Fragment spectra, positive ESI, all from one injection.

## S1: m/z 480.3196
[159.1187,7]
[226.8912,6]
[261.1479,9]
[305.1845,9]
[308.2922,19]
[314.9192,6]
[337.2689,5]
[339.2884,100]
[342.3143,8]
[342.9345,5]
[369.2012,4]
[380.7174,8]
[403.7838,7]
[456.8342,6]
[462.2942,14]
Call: Tentative formulas, best first: C27H47NO4P+ (65% of fragment height); C23H46NO9+ (57% of fragment height). Top candidate: [M+H]+ of C27H46NO4P. Assuming C27H47NO4P+: main product ions: 342.3143 C24H40N+, 308.2922 C20H38NO+, 305.1845 C15H30O4P+, 159.1187 C12H15+. Retention 4.4 min.

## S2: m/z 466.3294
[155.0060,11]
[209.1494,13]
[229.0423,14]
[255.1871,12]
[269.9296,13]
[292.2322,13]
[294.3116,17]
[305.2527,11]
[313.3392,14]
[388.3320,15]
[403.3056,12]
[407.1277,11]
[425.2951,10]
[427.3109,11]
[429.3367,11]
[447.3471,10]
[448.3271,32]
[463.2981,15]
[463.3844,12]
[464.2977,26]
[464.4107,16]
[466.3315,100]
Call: Ion formula probably C23H49NO6P+. This scan alone may not settle the call. Retention 4.8 min.

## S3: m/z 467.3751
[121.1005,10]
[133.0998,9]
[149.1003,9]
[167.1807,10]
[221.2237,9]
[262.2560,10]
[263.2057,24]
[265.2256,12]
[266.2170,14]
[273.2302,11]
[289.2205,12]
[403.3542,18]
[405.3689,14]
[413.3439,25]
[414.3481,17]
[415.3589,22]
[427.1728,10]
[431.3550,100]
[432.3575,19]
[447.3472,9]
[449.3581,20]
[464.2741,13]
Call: Ion formula probably C28H51O5+. This scan alone may not settle the call. (p = 0.86). Retention 5.1 min.
Fragment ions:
  121.1005 C9H13+
  133.0998 C10H13+
  167.1807 C12H23+
  403.3542 C27H47O2+ loss of CH2O2 + H2O
  405.3689 C27H49O2+ loss of CH2O3
  413.3439 C28H45O2+ loss of 3 H2O
  431.3550 C28H47O3+ loss of 2 H2O
  449.3581 C28H49O4+ loss of H2O

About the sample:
Organism or sample type: Homo sapiens
Acquired on: maXis
Preparation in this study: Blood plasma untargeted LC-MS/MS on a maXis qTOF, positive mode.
Time: 030 min after dosing
Method: LC-MS/MS positive mode maXis
Clinical group: after antibiotics
Treatment: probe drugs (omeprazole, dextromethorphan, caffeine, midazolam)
Material: blood plasma
Dataset: INN - Drug Metabolism Blood
